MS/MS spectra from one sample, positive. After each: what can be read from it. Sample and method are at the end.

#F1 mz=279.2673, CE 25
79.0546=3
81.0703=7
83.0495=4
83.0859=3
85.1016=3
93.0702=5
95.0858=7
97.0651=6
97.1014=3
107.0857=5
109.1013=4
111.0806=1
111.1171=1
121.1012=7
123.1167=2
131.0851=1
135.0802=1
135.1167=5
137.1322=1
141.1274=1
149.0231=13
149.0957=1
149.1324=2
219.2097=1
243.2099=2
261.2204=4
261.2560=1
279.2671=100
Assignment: Ion formula C19H35O+; adduct and structure open. (p = 0.99). Eluted at 10.4 min.
Peak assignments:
- 79.0546 C6H7+
- 81.0703 C6H9+
- 83.0495 C5H7O+
- 83.0859 C6H11+
- 85.1016 C6H13+
- 93.0702 C7H9+
- 95.0858 C7H11+
- 97.0651 C6H9O+
- 97.1014 C7H13+
- 107.0857 C8H11+
- 109.1013 C8H13+
- 111.0806 C7H11O+
- 111.1171 C8H15+
- 121.1012 C9H13+
- 123.1167 C9H15+
- 135.1167 C10H15+
- 137.1322 C10H17+
- 141.1274 C9H17O+
- 149.1324 C11H17+
- 279.2671 C19H35O+ (precursor)

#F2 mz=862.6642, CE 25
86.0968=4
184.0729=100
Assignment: C51H93NO7P+; most likely C51H92NO7P as [M+H]+. No structure assigned. (p = 0.88). Eluted at 10.5 min.
Peak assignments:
- 184.0729 C5H15NO4P+

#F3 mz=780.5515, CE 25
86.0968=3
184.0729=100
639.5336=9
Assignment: Ion formula C44H79NO8P+; adduct and structure open. This scan alone may not settle the call. (p = 0.92) The spectrum may be mixed. Eluted at 10.4 min.
Peak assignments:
- 184.0729 C5H15NO4P+

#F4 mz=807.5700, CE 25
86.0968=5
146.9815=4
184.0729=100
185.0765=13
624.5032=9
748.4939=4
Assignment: Probably PC 38:6, C46H80NO8P, as [M+H]+. What was isolated is the M+1 isotope of that ion. (p = 0.88) The spectrum may be mixed. Eluted at 10.3 min.

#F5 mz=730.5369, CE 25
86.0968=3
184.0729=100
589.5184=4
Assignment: C40H77NO8P+; most likely C40H76NO8P as [M+H]+. No structure assigned. (p = 0.87) The spectrum may be mixed. Eluted at 10.5 min.
Peak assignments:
- 184.0729 C5H15NO4P+

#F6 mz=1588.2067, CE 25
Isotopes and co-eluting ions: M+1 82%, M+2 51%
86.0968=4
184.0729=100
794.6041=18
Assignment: Probably PC O-38:5, C46H84NO7P, as [2M+H]+. This ion alone may not settle the call. (p = 0.71). Eluted at 10.2 min.
Peak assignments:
- 184.0729 C5H15NO4P+

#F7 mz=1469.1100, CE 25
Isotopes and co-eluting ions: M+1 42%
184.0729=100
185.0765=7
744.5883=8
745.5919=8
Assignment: Ion formula probably C80H160NO17P2+. (p = 0.50). Eluted at 10.3 min.
Peak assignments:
- 184.0729 C5H15NO4P+

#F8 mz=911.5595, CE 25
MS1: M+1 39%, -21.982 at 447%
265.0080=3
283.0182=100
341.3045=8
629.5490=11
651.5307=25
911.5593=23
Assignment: Ion formula C47H85NaO13P+; adduct and structure open. Eluted at 10.2 min.

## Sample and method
Species: Homo sapiens
Acquired on: ABI Sciex 6600 TripleTOF
This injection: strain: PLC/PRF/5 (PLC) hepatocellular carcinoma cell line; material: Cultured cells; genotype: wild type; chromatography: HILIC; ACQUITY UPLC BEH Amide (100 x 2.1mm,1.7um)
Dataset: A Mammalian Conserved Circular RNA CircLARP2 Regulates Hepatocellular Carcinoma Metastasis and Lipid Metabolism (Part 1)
